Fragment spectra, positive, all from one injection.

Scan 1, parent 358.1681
81.0338	4	C5H5O+
81.0700	3
83.0493	5	C5H7O+
84.0807	4
86.0964	5	C5H12N+
91.0544	3
93.0698	3
95.0856	7	C7H11+
97.0650	3
105.0700	18	C8H9+
107.0855	4
109.1012	4	C8H13+
119.0859	5	C9H11+
121.1013	4
123.0443	26	C7H7O2+
123.1171	4
126.0917	3
131.0493	4
131.0859	4	C10H11+
133.1017	5	C10H13+
137.0602	4	C8H9O2+
145.0652	7	C10H9O+
145.1018	3
159.0804	4	C11H11O+
163.0391	3
163.0760	3
166.1232	3
185.0598	3
215.1432	100	C15H19O+
216.1466	15
233.1537	81	C15H21O2+
234.1568	14
237.0578	5
317.0705	6
335.0812	4
342.2418	3
Annotation: Best ion formula, uncertain: C17H28NO5S+. Eluted at 3.5 min.

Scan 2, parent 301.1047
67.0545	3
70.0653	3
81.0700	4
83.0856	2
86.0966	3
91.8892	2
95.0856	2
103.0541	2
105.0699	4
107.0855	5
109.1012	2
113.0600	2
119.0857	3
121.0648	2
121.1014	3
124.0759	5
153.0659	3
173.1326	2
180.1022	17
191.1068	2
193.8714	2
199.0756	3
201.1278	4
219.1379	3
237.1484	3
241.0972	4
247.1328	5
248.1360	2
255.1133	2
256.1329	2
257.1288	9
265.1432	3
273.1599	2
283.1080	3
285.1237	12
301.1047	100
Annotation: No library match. No confident formula. Small ions: 173.1326 C13H17+, 153.0659 C7H9N2O2+, 124.0759 C7H10NO+, 121.1014 C9H13+, 121.0648 C8H9O+, 119.0857 C9H11+, 113.0600 C6H9O2+, 109.1012 C8H13+, 107.0855 C8H11+, 105.0699 C8H9+, 103.0541 C8H7+, 95.0856 C7H11+, 86.0966 C5H12N+, 83.0856 C6H11+, 81.0700 C6H9+, 70.0653 C4H8N+, 67.0545 C5H7+. Eluted at 3.5 min.

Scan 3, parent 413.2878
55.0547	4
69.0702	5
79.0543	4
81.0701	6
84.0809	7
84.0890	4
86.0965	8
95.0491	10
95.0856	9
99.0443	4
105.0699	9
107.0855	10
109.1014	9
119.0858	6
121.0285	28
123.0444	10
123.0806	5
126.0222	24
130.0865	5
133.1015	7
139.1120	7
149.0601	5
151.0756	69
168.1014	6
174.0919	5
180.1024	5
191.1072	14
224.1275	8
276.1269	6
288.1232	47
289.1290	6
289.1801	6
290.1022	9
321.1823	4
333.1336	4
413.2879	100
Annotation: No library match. No confident formula. Small ions: 151.0756 C9H11O2+, 139.1120 C9H15O+, 133.1015 C10H13+, 130.0865 C6H12NO2+, 123.0806 C8H11O+, 123.0444 C7H7O2+, 119.0858 C9H11+, 109.1014 C8H13+, 107.0855 C8H11+, 105.0699 C8H9+, 99.0443 C5H7O2+, 95.0856 C7H11+, 95.0491 C6H7O+, 86.0965 C5H12N+, 84.0809 C5H10N+, 81.0701 C6H9+, 79.0543 C6H7+, 69.0702 C5H9+, 55.0547 C4H7+. Eluted at 3.6 min.

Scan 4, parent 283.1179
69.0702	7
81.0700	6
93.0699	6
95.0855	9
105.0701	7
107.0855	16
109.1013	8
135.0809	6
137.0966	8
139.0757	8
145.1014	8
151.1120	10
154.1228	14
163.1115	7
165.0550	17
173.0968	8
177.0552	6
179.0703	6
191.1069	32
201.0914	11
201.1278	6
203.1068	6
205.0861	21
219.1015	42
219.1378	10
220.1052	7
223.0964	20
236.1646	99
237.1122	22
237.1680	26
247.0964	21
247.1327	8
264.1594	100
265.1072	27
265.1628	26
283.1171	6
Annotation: Best ion formula, uncertain: C14H19O6+. Much of the strong signal is not assigned to this ion. Eluted at 3.6 min.

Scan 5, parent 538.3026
71.0494	29	C4H7O+
86.0966	6
91.8879	6
95.0857	8	C7H11+
99.0441	100	C5H7O2+
107.0857	7	C8H11+
109.0650	7	C7H9O+
119.0857	7	C9H11+
131.0857	7	C10H11+
133.1014	12	C10H13+
135.0808	8	C9H11O+
139.0755	7	C8H11O2+
145.1014	6	C11H13+
147.1171	6	C11H15+
157.1012	9	C12H13+
159.1169	7	C12H15+
171.1169	10	C13H15+
177.0910	6	C11H13O2+
183.1173	12	C14H15+
185.1325	7	C14H17+
197.1331	9	C15H17+
201.1278	6	C14H17O+
205.1229	7	C13H17O2+
209.1334	6	C16H17+
225.1272	7	C16H17O+
239.1433	7	C17H19O+
303.1950	15	C19H27O3+
359.2218	8	C22H31O4+
383.2218	11
401.2327	9	C24H33O5+
407.2208	9
461.2539	7	C26H37O7+ loss of C2H7NO2
503.2646	37	C28H39O8+ loss of H2O + NH3
504.2673	7
521.2766	44	C28H41O9+ loss of NH3
522.2784	9
Annotation: Likely formula C28H40O9 ([M+NH4]+, ion C28H44NO9+). Eluted at 3.6 min.

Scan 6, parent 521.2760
69.0702	11	C5H9+
70.0655	7
71.0495	25	C4H7O+
81.0701	15	C6H9+
89.0598	7	C4H9O2+
91.8889	16
93.0700	8	C7H9+
95.0491	10	C6H7O+
95.0856	9	C7H11+
97.0649	8	C6H9O+
99.0441	100	C5H7O2+
105.0700	8	C8H9+
107.0857	18	C8H11+
109.1012	13	C8H13+
119.0858	15	C9H11+
121.1015	8	C9H13+
125.0962	10	C8H13O+
133.1016	10	C10H13+
145.1015	15	C11H13+
147.1170	12	C11H15+
149.0960	8	C10H13O+
157.1014	10	C12H13+
159.1169	8	C12H15+
161.1324	8	C12H17+
165.0912	8	C10H13O2+
171.1172	10	C13H15+
172.1334	18
180.1021	7
183.1174	12	C14H15+
185.1330	7	C14H17+
223.1486	11	C17H19+
224.1283	50
225.1313	21
255.1386	8	C17H19O2+
303.1965	11	C19H27O3+
503.2646	11	C28H39O8+ loss of H2O
Annotation: Best ion formula, uncertain: C28H41O9+. This ion alone may not settle the call. Eluted at 3.6 min.

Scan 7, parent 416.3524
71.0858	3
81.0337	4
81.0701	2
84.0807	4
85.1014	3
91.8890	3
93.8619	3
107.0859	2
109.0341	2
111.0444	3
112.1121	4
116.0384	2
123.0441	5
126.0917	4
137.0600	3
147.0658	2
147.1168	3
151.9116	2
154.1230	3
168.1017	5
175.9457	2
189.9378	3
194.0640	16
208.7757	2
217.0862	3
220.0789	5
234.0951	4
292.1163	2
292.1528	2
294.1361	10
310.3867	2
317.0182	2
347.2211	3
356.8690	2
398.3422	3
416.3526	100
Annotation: Best ion formula, uncertain: C27H46NO2+. Eluted at 3.6 min.

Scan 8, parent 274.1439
69.0702	4	C5H9+
84.0809	3
86.0965	16	C5H12N+
105.0701	1
112.0758	9	C6H10NO+
113.0791	1
115.0543	2
123.0442	10	C7H7O2+
133.0650	4	C9H9O+
143.0494	3
144.0445	1
147.0443	8	C9H7O2+
151.0994	2
152.1071	7	C9H14NO+
153.1106	1
161.0598	9	C10H9O2+
162.0628	2
171.0442	5	C11H7O2+
172.0474	1
189.0549	83	C11H9O3+ loss of C5H11N
190.0583	11
212.1651	1
274.1437	100	C16H20NO3+ (precursor)
Annotation: Tentatively O=C(C=CC=Cc1ccc(O)c(O)c1)N1CCCCC1 (C16H19NO3, [M+H]+). Class: Piperidines. Eluted at 3.6 min.
Chance of each structure for C16H19NO3 [M+H]+: O=C(C=CC=Cc1ccc(O)c(O)c1)N1CCCCC1: 66% | something else: 34%
